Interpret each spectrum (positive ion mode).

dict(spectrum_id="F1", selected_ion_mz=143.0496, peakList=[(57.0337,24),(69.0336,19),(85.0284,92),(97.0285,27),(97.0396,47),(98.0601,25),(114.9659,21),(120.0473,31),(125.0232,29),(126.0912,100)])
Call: No formula scored well. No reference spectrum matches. Observed at 180 s.

dict(spectrum_id="F2", selected_ion_mz=317.1453, precursor_charge="1+", peakList=[(60.0447,22,"C2H6NO+"),(84.0806,27,"C5H10N+"),(98.0965,27,"C6H12N+"),(116.0706,100,"C5H10NO2+"),(129.1023,19,"C6H13N2O+"),(157.0612,21,"C6H9N2O3+"),(196.0604,19,"C9H10NO4+"),(202.0821,60,"C7H12N3O4+"),(281.1491,52),(300.1200,19)])
Call: Likely Ser-Asn-Pro, NC(=O)CC(NC(=O)C(N)CO)C(=O)N1CCCC1C(=O)O or a close isomer (C12H20N4O6, [M+H]+). Observed at 168 s.
Candidates for C12H20N4O6 [M+H]+, with the chance of each: Ser-Asn-Pro, NC(=O)CC(NC(=O)C(N)CO)C(=O)N1CCCC1C(=O)O (72%) | something else (28%)

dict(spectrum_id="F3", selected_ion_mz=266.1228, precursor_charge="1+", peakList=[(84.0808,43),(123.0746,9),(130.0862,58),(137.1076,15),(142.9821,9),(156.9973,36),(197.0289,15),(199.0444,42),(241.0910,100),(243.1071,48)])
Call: Small ions: 130.0862 C6H12NO2+, 84.0808 C5H10N+. No formula scored well. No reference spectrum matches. Observed at 237 s.

dict(spectrum_id="F4", selected_ion_mz=211.0712, peakList=[(79.0415,1),(106.0288,4,"C6H4NO+"),(124.0390,1,"C6H6NO2+ (loss of C3H5NO2)"),(144.9610,4),(165.0657,19,"C8H9N2O2+ (loss of CH2O2)"),(168.0658,3,"C8H10NO3+ (loss of HNCO)"),(211.0712,100,"C9H11N2O4+ (precursor)")])
Call: Tentatively 2-hydroxy-3-(pyridine-3-carbonylamino)propanoic acid, O=C(NCC(O)C(=O)O)c1cccnc1 (C9H10N2O4, [M+H]+). Class: Pyridines and derivatives. Observed at 250 s.
Candidates for C9H10N2O4 [M+H]+, with the chance of each: 2-hydroxy-3-(pyridine-3-carbonylamino)propanoic acid, O=C(NCC(O)C(=O)O)c1cccnc1 (64%) | something else (36%)

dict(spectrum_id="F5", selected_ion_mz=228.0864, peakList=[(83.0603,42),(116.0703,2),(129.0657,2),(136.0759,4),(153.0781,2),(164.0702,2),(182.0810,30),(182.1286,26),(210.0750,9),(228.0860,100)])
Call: Best ion formula, uncertain: C10H14NO5+. This spectrum alone may not be enough to confirm it. Observed at 280 s.

dict(spectrum_id="F6", selected_ion_mz=334.1607, precursor_charge="1+", peakList=[(72.0807,67,"C4H10N+"),(84.0445,6,"C4H6NO+"),(102.0550,15,"C4H8NO2+"),(106.0500,8,"C3H8NO3+"),(112.0827,5),(201.1232,100,"C9H17N2O3+"),(217.0813,36,"C8H13N2O5+"),(229.1184,68,"C10H17N2O4+"),(235.0924,7,"C8H15N2O6+ (loss of C5H9NO)"),(316.1479,7)])
Call: Likely Val-Glu-Ser, CC(C)C(N)C(=O)NC(CCC(=O)O)C(=O)NC(CO)C(=O)O or a close isomer (C13H23N3O7, [M+H]+). Observed at 212 s.
Candidates for C13H23N3O7 [M+H]+, with the chance of each: Val-Glu-Ser, CC(C)C(N)C(=O)NC(CCC(=O)O)C(=O)NC(CO)C(=O)O (72%) | something else (28%)

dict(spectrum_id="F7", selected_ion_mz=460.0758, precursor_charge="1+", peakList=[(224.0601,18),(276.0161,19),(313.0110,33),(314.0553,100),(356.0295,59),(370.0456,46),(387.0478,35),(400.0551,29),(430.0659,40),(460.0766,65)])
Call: Precursor loses CH2O to 430.0659, C2H4O2 to 400.0551. No formula scored well. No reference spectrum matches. Observed at 180 s.

dict(spectrum_id="F8", selected_ion_mz=270.0968, precursor_charge="1+", peakList=[(85.0647,12,"C5H9O+"),(140.0342,100,"C6H6NO3+"),(270.0967,47,"C12H16NO6+ (precursor)")])
Call: C12H16NO6+; most likely C12H15NO6 as [M+H]+. No structure assigned. Class: Benzene and substituted derivatives. Observed at 342 s.

dict(spectrum_id="F9", selected_ion_mz=238.0708, precursor_charge="1+", peakList=[(84.0443,13,"C4H6NO+"),(109.0283,10,"C6H5O2+"),(114.0548,28,"C5H8NO2+"),(130.0499,15,"C5H8NO3+"),(142.0499,100,"C6H8NO3+ (loss of C5H4O2)"),(164.0706,19,"C9H10NO2+ (loss of C2H2O3)"),(170.0448,8,"C7H8NO4+ (loss of C4H4O)"),(192.0652,19,"C10H10NO3+ (loss of CH2O2)"),(210.0760,9,"C10H12NO4+ (loss of CO)"),(238.0715,23,"C11H12NO5+ (precursor)")])
Call: Tentatively O=C(CN1C(=O)CCC1C(=O)O)c1ccco1 or a related isomer (C11H11NO5, [M+H]+). Observed at 173 s.
Candidates for C11H11NO5 [M+H]+, with the chance of each: O=C(CN1C(=O)CCC1C(=O)O)c1ccco1 (39%) | something else (61%)

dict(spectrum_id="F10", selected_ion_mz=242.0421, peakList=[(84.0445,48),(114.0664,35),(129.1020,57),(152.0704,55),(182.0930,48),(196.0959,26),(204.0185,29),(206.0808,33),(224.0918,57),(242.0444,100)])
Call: Best ion formula, uncertain: C8H13KNO5+. This ion alone may not settle the call. Observed at 178 s.

dict(spectrum_id="F11", selected_ion_mz=267.1339, peakList=[(84.0808,25,"C5H10N+"),(130.0863,15,"C6H12NO2+"),(148.1122,20,"C10H14N+"),(175.1227,37,"C11H15N2+ (loss of C2H4O4)"),(176.1069,100,"C11H14NO+ (loss of C2H5NO3)"),(193.1332,11,"C11H17N2O+ (loss of C2H2O3)"),(203.1177,74,"C12H15N2O+ (loss of CH2O2 + H2O)"),(239.1387,75,"C12H19N2O3+ (loss of CO)"),(249.1230,62,"C13H17N2O3+ (loss of H2O)"),(267.1320,41,"C13H19N2O4+ (precursor)")])
Call: Best ion formula, uncertain: C13H19N2O4+. This spectrum alone may not be enough to confirm it. Observed at 295 s.

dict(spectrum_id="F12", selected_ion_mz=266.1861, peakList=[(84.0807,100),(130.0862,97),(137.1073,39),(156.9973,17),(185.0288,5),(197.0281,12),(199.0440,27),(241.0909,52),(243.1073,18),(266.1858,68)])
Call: Small ions: 137.1073 C8H13N2+, 130.0862 C6H12NO2+, 84.0807 C5H10N+. No formula scored well. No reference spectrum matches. Observed at 352 s.

dict(spectrum_id="F13", selected_ion_mz=197.0896, peakList=[(57.9699,6),(84.0443,34,"C4H6NO+"),(86.0964,51,"C5H12N+"),(96.0445,11,"C5H6NO+"),(98.0214,32,"C2H5NNaO2+ (loss of C5H9NO)"),(129.0656,9,"C5H9N2O2+ (loss of C2H5NaO)"),(179.0694,6),(197.0898,100,"C7H14N2NaO3+ (precursor)")])
Call: Likely Gly-Val, CC(C)C(NC(=O)CN)C(=O)O or a close isomer (C7H14N2O3, [M+Na]+). Class: Carboxylic acids and derivatives. This ion alone may not settle the call. Observed at 273 s.

dict(spectrum_id="F14", selected_ion_mz=255.1335, precursor_charge="1+", peakList=[(84.0807,26,"C5H10N+"),(87.0440,9,"C4H7O2+"),(125.0710,13,"C6H9N2O+"),(126.0551,17,"C6H8NO2+"),(130.0863,16,"C6H12NO2+"),(137.0461,10,"C7H7NO2+•"),(139.0503,10,"C6H7N2O2+"),(169.0976,10,"C8H13N2O2+ (loss of C4H6O2)"),(237.0616,10),(255.1341,100,"C12H19N2O4+ (precursor)")])
Call: C12H19N2O4+; most likely C12H18N2O4 as [M+H]+. No structure assigned. Class: Carboxylic acids and derivatives. Observed at 167 s.
Candidates for C12H18N2O4 [M+H]+, with the chance of each: Pyridosine, Cc1cc(=O)c(O)cn1CCCCC(N)C(=O)O (14%) | Furosine, NC(CCCCNCC(=O)c1ccco1)C(=O)O (4%) | something else (82%)

dict(spectrum_id="F15", selected_ion_mz=144.1021, peakList=[(56.0498,13,"C3H6N+ (loss of C4H8O2)"),(84.0444,86,"C4H6NO+ (loss of C3H8O)"),(84.9596,4),(85.0283,12,"C4H5O2+ (loss of C3H9N)"),(98.0600,16,"C5H8NO+ (loss of C2H6O)"),(98.0964,98,"C6H12N+ (loss of CH2O2)"),(102.0549,50,"C4H8NO2+ (loss of C3H6)"),(116.9723,9),(144.1019,100,"C7H14NO2+ (precursor)")])
Call: Best ion formula, uncertain: C7H14NO2+. This scan alone may not settle the call. Observed at 230 s.

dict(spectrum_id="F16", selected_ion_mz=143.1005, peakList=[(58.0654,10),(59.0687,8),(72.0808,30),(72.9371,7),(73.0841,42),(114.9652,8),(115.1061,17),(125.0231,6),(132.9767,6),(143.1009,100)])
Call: The ion is C6H12N3O+. The selected precursor is its M+1 isotope peak. Observed at 281 s.

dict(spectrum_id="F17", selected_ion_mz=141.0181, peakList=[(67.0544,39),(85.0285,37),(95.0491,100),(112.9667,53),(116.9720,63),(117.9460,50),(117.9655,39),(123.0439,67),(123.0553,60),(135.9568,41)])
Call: The ion is C6H5O4+. This scan alone may not settle the call. Observed at 273 s.

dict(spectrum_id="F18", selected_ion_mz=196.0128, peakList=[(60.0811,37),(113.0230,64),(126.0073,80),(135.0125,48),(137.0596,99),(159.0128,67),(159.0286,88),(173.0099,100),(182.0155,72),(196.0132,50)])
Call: No formula scored well. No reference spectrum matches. Observed at 255 s.

dict(spectrum_id="F19", selected_ion_mz=389.2392, peakList=[(84.0808,15,"C5H10N+"),(86.0963,6,"C5H12N+"),(129.1024,29,"C6H13N2O+"),(130.0862,33,"C6H12NO2+"),(147.1127,79,"C6H15N2O2+"),(197.1285,18,"C10H17N2O2+"),(215.1388,33,"C10H19N2O3+"),(260.1970,19,"C12H26N3O3+"),(371.2287,100,"C17H31N4O5+ (loss of H2O)"),(389.2395,39,"C17H33N4O6+ (precursor)")])
Call: C17H33N4O6+; most likely C17H32N4O6 as [M+H]+. No structure assigned. Class: Polypeptides. Observed at 230 s.
Candidates for C17H32N4O6 [M+H]+, with the chance of each: glutamylleucyllysine, CC(C)CC(NC(=O)C(N)CCC(=O)O)C(=O)NC(CCCCN)C(=O)O (8%) | glutamylisoleucyllysine, CCC(C)C(NC(=O)C(N)CCC(=O)O)C(=O)NC(CCCCN)C(=O)O (3%) | something else (89%)

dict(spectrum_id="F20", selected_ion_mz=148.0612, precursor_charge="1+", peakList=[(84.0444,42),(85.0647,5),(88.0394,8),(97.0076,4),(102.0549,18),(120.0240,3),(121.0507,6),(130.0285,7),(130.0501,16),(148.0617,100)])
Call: Precursor loses H2O to 130.0501, CH2O2 to 102.0549, C2H4O2 to 88.0394, CH2O2 + H2O to 84.0444. Small ions: 130.0501 C5H8NO3+, 121.0507 C5H5N4+, 102.0549 C4H8NO2+, 88.0394 C3H6NO2+, 85.0647 C5H9O+, 84.0444 C4H6NO+. No formula scored well. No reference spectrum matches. Observed at 361 s.

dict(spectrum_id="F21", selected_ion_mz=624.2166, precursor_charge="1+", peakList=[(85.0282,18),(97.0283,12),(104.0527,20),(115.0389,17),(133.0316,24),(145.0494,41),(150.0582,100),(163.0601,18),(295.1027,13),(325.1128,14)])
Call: Small ions: 163.0601 C6H11O5+, 145.0494 C6H9O4+, 115.0389 C5H7O3+, 97.0283 C5H5O2+, 85.0282 C4H5O2+. No formula scored well. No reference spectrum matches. Observed at 165 s.

dict(spectrum_id="F22", selected_ion_mz=229.1541, peakList=[(72.0808,53,"C4H10N+"),(83.0603,7,"C4H7N2+"),(84.0443,44,"C4H6NO+"),(118.0862,62,"C5H12NO2+"),(138.0913,4,"C8H12NO+ (loss of C3H9NO2)"),(155.1179,6,"C8H15N2O+ (loss of C3H6O2)"),(183.1128,100,"C9H15N2O2+ (loss of C2H6O)"),(184.0967,6,"C9H14NO3+ (loss of C2H7N)"),(211.1076,4),(229.1547,51,"C11H21N2O3+ (precursor)")])
Call: C11H21N2O3+; most likely C11H20N2O3 as [M+H]+. No structure assigned. Observed at 265 s.

dict(spectrum_id="F23", selected_ion_mz=303.1181, precursor_charge="1+", peakList=[(84.0808,9,"C5H10N+"),(114.0661,17),(147.0763,4,"C5H11N2O3+"),(194.0809,10,"C10H12NO3+"),(195.1135,6,"C10H15N2O2+"),(221.0917,5,"C11H13N2O3+ (loss of CH6O4)"),(239.1027,9,"C11H15N2O4+ (loss of CH2O2 + H2O)"),(257.1129,100,"C11H17N2O5+ (loss of CH2O2)"),(303.1183,52,"C12H19N2O7+ (precursor)")])
Call: C12H19N2O7+; most likely C12H18N2O7 as [M+H]+. No structure assigned. Class: Carboxylic acids and derivatives. Observed at 221 s.
Candidates for C12H18N2O7 [M+H]+, with the chance of each: NC(CCCCN1C(=O)CC(O)(CC(=O)O)C1=O)C(=O)O (8%) | 6-amino-4-(2-amino-2-carboxyethyl)-5-oxonon-3-enedioic acid, NC(CC(=CCC(=O)O)C(=O)C(N)CCC(=O)O)C(=O)O (4%) | NC(CCCCNC(=O)CC(=CC(=O)O)C(=O)O)C(=O)O (in silico) (4%) | NC(CCCCNC(=O)C(=CC(=O)O)CC(=O)O)C(=O)O (in silico) (3%) | something else (81%)

dict(spectrum_id="F24", selected_ion_mz=240.1225, precursor_charge="1+", peakList=[(85.0649,7,"C5H9O+"),(110.0600,22,"C6H8NO+"),(114.0662,20),(162.0220,2),(194.1170,3,"C11H16NO2+ (loss of CH2O2)"),(194.1337,1),(216.9787,1),(222.0885,1),(240.1226,100,"C12H18NO4+ (precursor)")])
Call: Best ion formula, uncertain: C12H18NO4+. Observed at 188 s.

dict(spectrum_id="F25", selected_ion_mz=284.1002, peakList=[(87.0440,100,"C4H7O2+"),(136.0757,23,"C8H10NO+"),(137.0792,24),(138.0549,7,"C7H8NO2+"),(160.2009,5),(248.0522,7),(266.0381,6),(266.0635,33),(284.1021,40,"C10H19KN3O4+ (precursor)")])
Call: C10H19KN3O4+; most likely C10H19N3O4 as [M+K]+. No structure assigned. Class: Carboxylic acids and derivatives. This ion alone may not settle the call. Observed at 265 s.

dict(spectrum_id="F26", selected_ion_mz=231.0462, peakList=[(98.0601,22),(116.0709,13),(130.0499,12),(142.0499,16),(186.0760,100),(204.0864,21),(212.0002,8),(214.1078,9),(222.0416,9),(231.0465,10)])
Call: No formula scored well. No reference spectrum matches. Observed at 181 s.

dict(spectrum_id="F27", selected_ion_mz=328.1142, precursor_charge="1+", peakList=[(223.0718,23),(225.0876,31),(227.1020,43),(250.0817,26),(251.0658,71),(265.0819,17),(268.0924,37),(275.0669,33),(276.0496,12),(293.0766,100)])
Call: Precursor loses H2O + NH3 to 293.0766, C2H4O2 to 268.0924. Formula candidates: C13H18N3O7+ 0.10. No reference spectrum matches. Observed at 166 s.

dict(spectrum_id="F28", selected_ion_mz=239.1386, precursor_charge="1+", peakList=[(85.0648,24,"C5H9O+"),(89.0597,3),(101.0600,2,"C5H9O2+"),(109.0760,29,"C6H9N2+"),(136.1119,2,"C9H14N+"),(142.0474,8),(193.1333,4,"C11H17N2O+ (loss of CH2O2)"),(195.0738,11),(195.1608,7),(239.1383,100,"C12H19N2O3+ (precursor)")])
Call: C12H19N2O3+; most likely C12H18N2O3 as [M+H]+. No structure assigned. Observed at 244 s.

dict(spectrum_id="F29", selected_ion_mz=246.1439, peakList=[(86.0964,100,"C5H12N+"),(133.0608,63,"C4H9N2O3+"),(146.0808,21,"C6H12NO3+"),(152.0707,46,"C8H10NO2+ (loss of C2H10N2O2)"),(168.0657,14,"C8H10NO3+ (loss of C2H10N2O)"),(182.0807,18,"C9H12NO3+ (loss of CH8N2O)"),(198.0762,18),(200.0917,100,"C9H14NO4+ (loss of CH6N2)"),(210.0761,27),(228.0861,20)])
Call: C10H20N3O4+; most likely C10H19N3O4 as [M+H]+. No structure assigned. Class: Carboxylic acids and derivatives. This scan alone may not settle the call. Observed at 208 s.
Candidates for C10H19N3O4 [M+H]+, with the chance of each: leucylasparagine, CC(C)CC(N)C(=O)NC(CC(N)=O)C(=O)O (7%) | Ile-Asn, CCC(C)C(N)C(=O)NC(CC(N)=O)C(=O)O (4%) | something else (89%)

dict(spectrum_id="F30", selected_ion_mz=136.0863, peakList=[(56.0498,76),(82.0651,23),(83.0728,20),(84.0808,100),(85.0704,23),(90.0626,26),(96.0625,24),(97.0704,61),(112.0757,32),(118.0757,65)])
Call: Precursor loses H2O to 118.0757. Small ions: 84.0808 C5H10N+, 82.0651 C5H8N+, 56.0498 C3H6N+. No formula scored well. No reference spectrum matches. Observed at 173 s.

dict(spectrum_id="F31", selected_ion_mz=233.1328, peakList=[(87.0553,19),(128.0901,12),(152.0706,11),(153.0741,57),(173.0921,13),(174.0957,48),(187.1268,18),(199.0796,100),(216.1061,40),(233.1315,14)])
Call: The ion is C9H18N3O4+. The selected precursor is its M+1 isotope peak. Observed at 249 s.

dict(spectrum_id="F32", selected_ion_mz=186.0760, peakList=[(84.0443,16,"C4H6NO+"),(114.0549,13,"C5H8NO2+ (loss of C3H4O2)"),(126.0549,19,"C6H8NO2+ (loss of C2H4O2)"),(128.0705,9,"C6H10NO2+ (loss of C2H2O2)"),(130.0498,15,"C5H8NO3+ (loss of C3H4O)"),(138.0550,32,"C7H8NO2+ (loss of CH4O2)"),(140.1070,32),(142.0498,18,"C6H8NO3+ (loss of C2H4O)"),(144.0656,12,"C6H10NO3+ (loss of C2H2O)"),(186.0752,100,"C8H12NO4+ (precursor)")])
Call: The ion is C8H12NO4+. Observed at 195 s.

dict(spectrum_id="F33", selected_ion_mz=347.1558, precursor_charge="1+", peakList=[(72.0807,21,"C4H10N+"),(127.0863,5,"C6H11N2O+"),(141.1023,8,"C7H13N2O+"),(152.0703,4,"C8H10NO2+"),(169.0972,14,"C8H13N2O2+"),(186.1238,100,"C8H16N3O2+"),(214.1186,24,"C9H16N3O3+"),(243.0964,8),(271.0935,5),(313.1041,12)])
Call: Tentatively Asn-Val-Asp, CC(C)C(NC(=O)C(N)CC(N)=O)C(=O)NC(CC(=O)O)C(=O)O or a related isomer (C13H22N4O7, [M+H]+). Observed at 230 s.
Candidates for C13H22N4O7 [M+H]+, with the chance of each: Asn-Val-Asp, CC(C)C(NC(=O)C(N)CC(N)=O)C(=O)NC(CC(=O)O)C(=O)O (64%) | something else (36%)

dict(spectrum_id="F34", selected_ion_mz=169.0970, peakList=[(98.0348,5),(126.0297,32),(139.0868,5,"C7H11N2O+ (loss of CH2O)"),(141.0407,42),(151.0865,21,"C8H11N2O+ (loss of H2O)"),(152.0090,14),(154.0736,100,"C7H10N2O2+•"),(169.0970,76,"C8H13N2O2+ (precursor)")])
Call: C8H13N2O2+; most likely C8H12N2O2 as [M+H]+. No structure assigned. Observed at 165 s.

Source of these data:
Species: Homo sapiens
Run details: method: LC-MS/MS positive, data-dependent MS2 setting IE1; material: stool; extract: wet; treatment: omnivore diet
Dataset: Metabolomic Profiling of Biological Reference Materials using a Multi-Platform High Resolution Mass Spectrometric Approach
Keywords: Metabolomics, Biofluid
